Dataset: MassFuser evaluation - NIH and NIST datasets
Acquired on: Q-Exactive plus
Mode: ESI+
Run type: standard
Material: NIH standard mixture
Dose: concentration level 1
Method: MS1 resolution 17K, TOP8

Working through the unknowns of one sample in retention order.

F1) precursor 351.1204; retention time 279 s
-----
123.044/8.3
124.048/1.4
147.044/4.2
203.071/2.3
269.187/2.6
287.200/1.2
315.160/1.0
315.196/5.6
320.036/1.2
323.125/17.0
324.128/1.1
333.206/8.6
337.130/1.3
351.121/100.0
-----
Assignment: Ion formula probably C19H20NaO5+. Another ion of the same compound would help confirm this.
Annotated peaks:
m/z 123.044 C7H7O2+
m/z 147.044 C9H7O2+
m/z 323.125 C18H20NaO4+ (CO lost)
m/z 351.121 C19H20NaO5+ precursor

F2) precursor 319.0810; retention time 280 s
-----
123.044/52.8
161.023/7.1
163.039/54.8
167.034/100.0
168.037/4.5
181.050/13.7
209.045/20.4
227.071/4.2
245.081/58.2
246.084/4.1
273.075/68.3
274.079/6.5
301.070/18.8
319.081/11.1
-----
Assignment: Tentatively COc1cc(O)c2c(c1)OC(c1ccc(O)c(O)c1)C(O)C2=O (C16H14O7, [M+H]+). Class: Flavonoids.
Annotated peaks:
m/z 123.044 C7H7O2+ (C9H8O5 lost)
m/z 161.023 C9H5O3+ (C7H10O4 lost)
m/z 163.039 C9H7O3+ (C7H8O4 lost)
m/z 167.034 C8H7O4+ (C8H8O3 lost)
m/z 181.050 C9H9O4+ (C7H6O3 lost)
m/z 209.045 C10H9O5+ (C6H6O2 lost)
m/z 227.071 C14H11O3+ (C2H4O4 lost)
m/z 245.081 C14H13O4+ (C2H2O3 lost)
m/z 273.075 C15H13O5+ (CH2O2 lost)
m/z 301.070 C16H13O6+ (H2O lost)
m/z 319.081 C16H15O7+ precursor
Structure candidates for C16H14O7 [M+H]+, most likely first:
COc1cc(O)c2c(c1)OC(c1ccc(O)c(O)c1)C(O)C2=O: 57%
Cc1c(O)cc2c(c1O)C(=O)C(O)C(c1ccc(O)c(O)c1)O2: 11%
Cc1c(O)cc(O)c2c1OC(c1ccc(O)c(O)c1)C(O)C2=O: 5%
something else: 27%

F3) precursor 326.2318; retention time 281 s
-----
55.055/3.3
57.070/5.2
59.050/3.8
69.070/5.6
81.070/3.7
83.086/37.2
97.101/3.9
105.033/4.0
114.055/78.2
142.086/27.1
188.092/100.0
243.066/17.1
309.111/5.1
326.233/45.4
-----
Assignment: Likely formula C18H31NO4 ([M+H]+, ion C18H32NO4+).
Annotated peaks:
m/z 57.070 C4H9+
m/z 69.070 C5H9+
m/z 83.086 C6H11+
m/z 114.055 C5H8NO2+
m/z 142.086 C7H12NO2+ (C11H20O2 lost)
m/z 188.092 C8H14NO4+ (C10H18 lost)
m/z 326.233 C18H32NO4+ precursor

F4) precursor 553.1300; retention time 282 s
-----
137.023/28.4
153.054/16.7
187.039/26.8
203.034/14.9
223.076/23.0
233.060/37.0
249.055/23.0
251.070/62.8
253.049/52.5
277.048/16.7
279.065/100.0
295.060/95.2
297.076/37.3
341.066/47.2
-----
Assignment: Tentative formulas, best first: C26H26NaO12+ (score 0.22, explains 100%). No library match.

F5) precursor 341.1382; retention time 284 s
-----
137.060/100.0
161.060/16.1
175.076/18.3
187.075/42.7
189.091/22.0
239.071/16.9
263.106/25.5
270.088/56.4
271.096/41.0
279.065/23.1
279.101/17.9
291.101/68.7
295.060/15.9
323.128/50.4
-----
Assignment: Tentatively pinoresinol, COc1cc(C2OCC3C(c4ccc(O)c(OC)c4)OCC23)ccc1O (C20H22O6, [M+H-H2O]+).
Annotated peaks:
m/z 137.060 C8H9O2+
m/z 161.060 C10H9O2+ (C10H12O3 lost)
m/z 175.076 C11H11O2+ (C9H10O3 lost)
m/z 187.075 C12H11O2+ (C8H10O3 lost)
m/z 189.091 C12H13O2+ (C8H8O3 lost)
m/z 239.071 C15H11O3+ (C5H10O2 lost)
m/z 263.106 C18H15O2+ (C2H6O3 lost)
m/z 270.088 C16H14O4+•
m/z 271.096 C16H15O4+ (C4H6O lost)
m/z 279.065 C17H11O4+ (C3H10O lost)
m/z 279.101 C18H15O3+ (C2H6O2 lost)
m/z 291.101 C19H15O3+ (CH6O2 lost)
m/z 323.128 C20H19O4+ (H2O lost)
Structure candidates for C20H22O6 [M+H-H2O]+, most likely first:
pinoresinol, COc1cc(C2OCC3C(c4ccc(O)c(OC)c4)OCC23)ccc1O: 68%
COc1cc(C2c3cc(O)c(OC)cc3CC3C(O)OCC23)ccc1O: 8%
COc1cc(C2c3cc(O)c(OC)cc3C(O)C3COCC23)ccc1O: 7%
something else: 17%

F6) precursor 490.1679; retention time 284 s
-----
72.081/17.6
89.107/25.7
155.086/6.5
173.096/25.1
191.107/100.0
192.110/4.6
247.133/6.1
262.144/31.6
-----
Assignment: Small ions: 155.086 C12H11+, 89.107 C4H13N2+, 72.081 C4H10N+. Tentative formulas, best first: C19H28N3O12+ (score 0.17, explains 90%). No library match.

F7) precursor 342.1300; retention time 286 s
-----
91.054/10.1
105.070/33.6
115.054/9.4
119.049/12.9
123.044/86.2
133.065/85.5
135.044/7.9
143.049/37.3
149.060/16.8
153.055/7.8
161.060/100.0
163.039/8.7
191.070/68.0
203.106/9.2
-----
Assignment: Tentative formulas, best first: C14H20N3O7+ (score 0.66, explains 97%). The first would be C14H19N3O7 as [M+H]+. Under C14H20N3O7+: main product ions: 203.106 C13H15O2+, 191.070 C11H11O3+, 163.039 C9H7O3+, 161.060 C10H9O2+, 153.055 C8H9O3+, 149.060 C9H9O2+, 143.049 C10H7O+, 135.044 C8H7O2+, 133.065 C9H9O+, 123.044 C7H7O2+, 119.049 C8H7O+, 115.054 C9H7+, 105.070 C8H9+, 91.054 C7H7+. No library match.

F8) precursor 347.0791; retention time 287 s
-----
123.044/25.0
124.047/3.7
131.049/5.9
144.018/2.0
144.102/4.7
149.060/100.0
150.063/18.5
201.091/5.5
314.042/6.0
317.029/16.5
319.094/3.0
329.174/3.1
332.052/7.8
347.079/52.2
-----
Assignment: Small ions: 123.044 C7H7O2+. Tentative formulas, best first: C17H16ClN2O4+ (score 0.43, explains 65%). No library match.

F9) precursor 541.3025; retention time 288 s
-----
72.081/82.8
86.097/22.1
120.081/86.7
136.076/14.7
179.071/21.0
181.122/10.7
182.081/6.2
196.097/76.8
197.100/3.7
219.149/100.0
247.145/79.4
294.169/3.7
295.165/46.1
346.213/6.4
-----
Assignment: Ion formula probably C29H41N4O6+. A better scan would help confirm this.
Annotated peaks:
m/z 72.081 C4H10N+
m/z 86.097 C5H12N+
m/z 120.081 C8H10N+
m/z 136.076 C8H10NO+
m/z 179.071 C10H11O3+
m/z 181.122 C11H17O2+
m/z 182.081 C9H12NO3+
m/z 196.097 C10H14NO3+
m/z 219.149 C13H19N2O+
m/z 247.145 C14H19N2O2+
m/z 295.165 C15H23N2O4+
m/z 346.213 C19H28N3O3+ (C10H13NO3 lost)

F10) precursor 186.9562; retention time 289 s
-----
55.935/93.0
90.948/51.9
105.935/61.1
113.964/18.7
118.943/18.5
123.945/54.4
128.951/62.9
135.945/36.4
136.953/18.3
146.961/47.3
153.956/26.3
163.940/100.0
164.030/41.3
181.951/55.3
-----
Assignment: Reads as inorganic or metal-containing ion.

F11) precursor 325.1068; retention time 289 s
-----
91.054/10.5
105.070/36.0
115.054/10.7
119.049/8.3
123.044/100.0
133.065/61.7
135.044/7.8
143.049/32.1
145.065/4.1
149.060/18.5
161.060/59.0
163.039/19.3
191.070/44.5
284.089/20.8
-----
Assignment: Ion formula probably C19H17O5+.
Annotated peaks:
m/z 91.054 C7H7+
m/z 105.070 C8H9+
m/z 115.054 C9H7+
m/z 119.049 C8H7O+
m/z 123.044 C7H7O2+
m/z 133.065 C9H9O+ (C10H8O4 lost)
m/z 135.044 C8H7O2+ (C11H10O3 lost)
m/z 143.049 C10H7O+ (C9H10O4 lost)
m/z 145.065 C10H9O+ (C9H8O4 lost)
m/z 149.060 C9H9O2+ (C10H8O3 lost)
m/z 161.060 C10H9O2+ (C9H8O3 lost)
m/z 163.039 C9H7O3+ (C10H10O2 lost)
m/z 191.070 C11H11O3+ (C8H6O2 lost)
Structure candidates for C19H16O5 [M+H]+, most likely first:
1,7-bis(3,4-dihydroxyphenyl)hepta-1,4,6-trien-3-one, O=C(C=CC=Cc1ccc(O)c(O)c1)C=Cc1ccc(O)c(O)c1: 26%
something else: 74%

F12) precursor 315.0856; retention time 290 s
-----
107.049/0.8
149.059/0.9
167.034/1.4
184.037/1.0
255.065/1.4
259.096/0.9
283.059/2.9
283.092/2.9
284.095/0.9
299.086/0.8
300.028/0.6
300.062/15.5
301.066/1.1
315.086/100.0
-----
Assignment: [M+H]+ of C17H14O6; probably Odoratin, COc1ccc(-c2coc3cc(O)c(OC)cc3c2=O)cc1O or a near isomer. Class: Isoflavonoids.
Annotated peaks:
m/z 107.049 C7H7O+
m/z 149.059 C9H9O2+ (C8H6O4 lost)
m/z 167.034 C8H7O4+ (C9H8O2 lost)
m/z 255.065 C15H11O4+ (C2H4O2 lost)
m/z 259.096 C15H15O4+ (C2O2 lost)
m/z 283.059 C16H11O5+ (CH4O lost)
m/z 300.062 C16H12O6+•
m/z 315.086 C17H15O6+ precursor
Structure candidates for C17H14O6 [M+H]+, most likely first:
7,3'-Di-O-methylorobol, COc1cc(O)c2c(=O)c(-c3ccc(O)c(OC)c3)coc2c1: 21%
Odoratin, COc1ccc(-c2coc3cc(O)c(OC)cc3c2=O)cc1O: 8%
something else: 71%

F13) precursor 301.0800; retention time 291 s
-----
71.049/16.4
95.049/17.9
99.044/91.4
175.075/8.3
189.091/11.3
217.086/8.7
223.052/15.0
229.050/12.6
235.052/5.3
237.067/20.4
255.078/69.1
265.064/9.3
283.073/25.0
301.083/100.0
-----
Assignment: Small ions: 99.044 C5H7O2+, 95.049 C6H7O+, 71.049 C4H7O+. No confident formula. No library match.

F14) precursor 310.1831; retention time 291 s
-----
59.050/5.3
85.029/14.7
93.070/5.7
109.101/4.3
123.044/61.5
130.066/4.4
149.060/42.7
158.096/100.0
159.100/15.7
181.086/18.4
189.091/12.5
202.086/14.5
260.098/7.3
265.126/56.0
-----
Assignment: Precursor loses C2H7N to 265.126. Small ions: 123.044 C7H7O2+, 93.070 C7H9+, 85.029 C4H5O2+, 59.050 C3H7O+. Tentative formulas, best first: C17H28NO2S+ (score 0.46, explains 67%). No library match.

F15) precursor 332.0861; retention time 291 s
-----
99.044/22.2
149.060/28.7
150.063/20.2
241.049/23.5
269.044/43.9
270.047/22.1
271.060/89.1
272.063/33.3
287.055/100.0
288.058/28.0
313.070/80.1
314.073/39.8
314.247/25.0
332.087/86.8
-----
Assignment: Small ions: 99.044 C5H7O2+. No confident formula. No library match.

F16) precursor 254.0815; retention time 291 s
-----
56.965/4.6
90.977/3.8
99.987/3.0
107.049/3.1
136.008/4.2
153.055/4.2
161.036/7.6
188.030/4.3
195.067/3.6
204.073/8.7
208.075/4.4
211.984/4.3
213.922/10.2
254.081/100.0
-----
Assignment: Precursor loses CH2O2 to 208.075. No confident formula. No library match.

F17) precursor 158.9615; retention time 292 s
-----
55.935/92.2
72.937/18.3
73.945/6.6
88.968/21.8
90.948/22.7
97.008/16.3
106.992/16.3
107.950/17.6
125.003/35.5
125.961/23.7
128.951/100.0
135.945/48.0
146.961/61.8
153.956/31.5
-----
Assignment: Reads as inorganic or metal-containing ion.

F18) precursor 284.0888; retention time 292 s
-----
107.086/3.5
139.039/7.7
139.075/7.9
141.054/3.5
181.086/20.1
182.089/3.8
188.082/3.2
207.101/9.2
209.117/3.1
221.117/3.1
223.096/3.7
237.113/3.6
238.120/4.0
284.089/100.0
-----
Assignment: Small ions: 139.039 C7H7O3+, 107.086 C8H11+. Tentative formulas, best first: C9H19NO7P+ (score 0.18, explains 61%). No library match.

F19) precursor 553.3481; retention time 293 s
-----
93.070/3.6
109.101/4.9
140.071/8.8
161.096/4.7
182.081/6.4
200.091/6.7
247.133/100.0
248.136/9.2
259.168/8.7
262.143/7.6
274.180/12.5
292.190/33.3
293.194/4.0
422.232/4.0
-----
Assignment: Ion formula probably C29H49N2O8+.
Annotated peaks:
m/z 109.101 C8H13+
m/z 140.071 C7H10NO2+
m/z 161.096 C11H13O+
m/z 182.081 C9H12NO3+
m/z 200.091 C9H14NO4+
m/z 247.133 C15H19O3+
m/z 259.168 C17H23O2+
m/z 262.143 C15H20NO3+
m/z 274.180 C17H24NO2+
m/z 292.190 C17H26NO3+
m/z 422.232 C26H32NO4+ (C3H17NO4 lost)

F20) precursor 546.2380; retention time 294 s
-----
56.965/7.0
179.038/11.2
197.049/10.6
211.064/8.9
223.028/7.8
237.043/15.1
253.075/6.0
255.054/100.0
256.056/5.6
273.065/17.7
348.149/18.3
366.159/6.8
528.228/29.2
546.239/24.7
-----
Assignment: Precursor loses H2O to 528.228. Tentative formulas, best first: C25H42NO8P2+ (score 0.85, explains 93%). The first would be C25H41NO8P2 as [M+H]+. Under C25H42NO8P2+: assigned ions: 528.228 C25H40NO7P2+, 366.159 C15H30NO5P2+, 348.149 C15H28NO4P2+, 273.065 C8H19O6P2+, 255.054 C8H17O5P2+, 253.075 C9H19O4P2+, 237.043 C8H15O4P2+, 223.028 C7H13O4P2+, 211.064 C7H17O3P2+, 197.049 C6H15O3P2+. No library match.

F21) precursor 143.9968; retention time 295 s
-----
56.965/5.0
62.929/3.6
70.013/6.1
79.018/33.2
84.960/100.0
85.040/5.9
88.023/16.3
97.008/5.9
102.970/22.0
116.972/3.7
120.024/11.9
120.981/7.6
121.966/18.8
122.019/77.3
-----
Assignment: Small ions: 79.018 C5H3O+. No confident formula. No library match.

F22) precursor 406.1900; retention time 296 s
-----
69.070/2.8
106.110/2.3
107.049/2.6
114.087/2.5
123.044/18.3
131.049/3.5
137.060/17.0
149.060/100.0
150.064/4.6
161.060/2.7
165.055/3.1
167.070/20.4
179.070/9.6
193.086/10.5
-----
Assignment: Tentative formulas, best first: C18H32NO7S+ (score 0.24, explains 83%). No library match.

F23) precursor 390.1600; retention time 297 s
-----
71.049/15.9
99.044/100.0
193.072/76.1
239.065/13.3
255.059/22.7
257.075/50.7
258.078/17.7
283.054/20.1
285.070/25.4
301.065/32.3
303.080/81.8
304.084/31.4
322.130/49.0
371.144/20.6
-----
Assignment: Small ions: 99.044 C5H7O2+, 71.049 C4H7O+. No confident formula. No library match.

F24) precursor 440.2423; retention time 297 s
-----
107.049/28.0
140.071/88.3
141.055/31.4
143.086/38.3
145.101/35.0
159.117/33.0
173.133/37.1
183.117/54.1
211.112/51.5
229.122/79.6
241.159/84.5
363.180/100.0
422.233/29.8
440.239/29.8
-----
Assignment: Ion formula probably C26H34NO5+.
Annotated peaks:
m/z 107.049 C7H7O+
m/z 140.071 C7H10NO2+
m/z 141.055 C7H9O3+
m/z 143.086 C11H11+
m/z 145.101 C11H13+
m/z 159.117 C12H15+
m/z 173.133 C13H17+
m/z 183.117 C14H15+
m/z 211.112 C15H15O+
m/z 229.122 C15H17O2+
m/z 241.159 C17H21O+ (C9H13NO4 lost)
m/z 422.233 C26H32NO4+ (H2O lost)
m/z 440.239 C26H34NO5+ precursor
Structure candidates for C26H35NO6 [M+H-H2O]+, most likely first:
Lactimidomycin, CC(=CC(C)C(=O)CC(O)CC1CC(=O)NC(=O)C1)C1OC(=O)C=CCCC=CC=CC1C: 11%
something else: 89%

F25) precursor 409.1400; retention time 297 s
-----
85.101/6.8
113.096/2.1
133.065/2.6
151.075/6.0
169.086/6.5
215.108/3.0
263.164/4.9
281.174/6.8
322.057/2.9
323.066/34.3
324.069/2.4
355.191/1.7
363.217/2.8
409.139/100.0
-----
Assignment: Small ions: 85.101 C6H13+. Tentative formulas, best first: C22H21N2O6+ (score 0.27, explains 69%). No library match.

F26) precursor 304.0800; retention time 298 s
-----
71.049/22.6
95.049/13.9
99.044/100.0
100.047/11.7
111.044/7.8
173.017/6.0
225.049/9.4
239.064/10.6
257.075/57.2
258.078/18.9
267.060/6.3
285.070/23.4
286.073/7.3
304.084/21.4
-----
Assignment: Small ions: 111.044 C6H7O2+, 99.044 C5H7O2+, 95.049 C6H7O+, 71.049 C4H7O+. Tentative formulas, best first: C8H19NO9P+ (score 0.09, explains 59%). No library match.

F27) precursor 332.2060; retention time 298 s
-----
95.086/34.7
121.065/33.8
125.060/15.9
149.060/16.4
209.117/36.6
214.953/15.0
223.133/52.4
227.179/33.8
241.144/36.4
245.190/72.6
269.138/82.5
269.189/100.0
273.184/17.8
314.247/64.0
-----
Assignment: Ion formula probably C16H30NO6+.

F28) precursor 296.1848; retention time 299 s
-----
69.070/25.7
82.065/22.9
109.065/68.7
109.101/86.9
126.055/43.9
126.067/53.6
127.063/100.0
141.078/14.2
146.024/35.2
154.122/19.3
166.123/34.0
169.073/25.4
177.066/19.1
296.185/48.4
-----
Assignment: Ion formula probably C16H26NO4+. The call may need more than this one scan.
Annotated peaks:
m/z 69.070 C5H9+
m/z 109.065 C7H9O+ (C9H17NO3 lost)
m/z 109.101 C8H13+ (C8H13NO4 lost)
m/z 154.122 C9H16NO+ (C7H10O3 lost)
m/z 166.123 C10H16NO+ (C6H10O3 lost)
m/z 169.073 C8H11NO3+•
m/z 296.185 C16H26NO4+ precursor

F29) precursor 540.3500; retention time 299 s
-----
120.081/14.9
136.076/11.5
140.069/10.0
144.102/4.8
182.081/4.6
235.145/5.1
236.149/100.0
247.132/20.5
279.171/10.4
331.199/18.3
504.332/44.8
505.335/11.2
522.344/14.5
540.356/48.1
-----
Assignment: Ion formula probably C29H50NO8+.
Annotated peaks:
m/z 120.081 C8H10N+
m/z 136.076 C8H10NO+
m/z 144.102 C7H14NO2+
m/z 182.081 C9H12NO3+
m/z 236.149 C10H22NO5+
m/z 247.132 C15H19O3+
m/z 504.332 C29H46NO6+ (2 H2O lost)
m/z 522.344 C29H48NO7+ (H2O lost)
m/z 540.356 C29H50NO8+ precursor
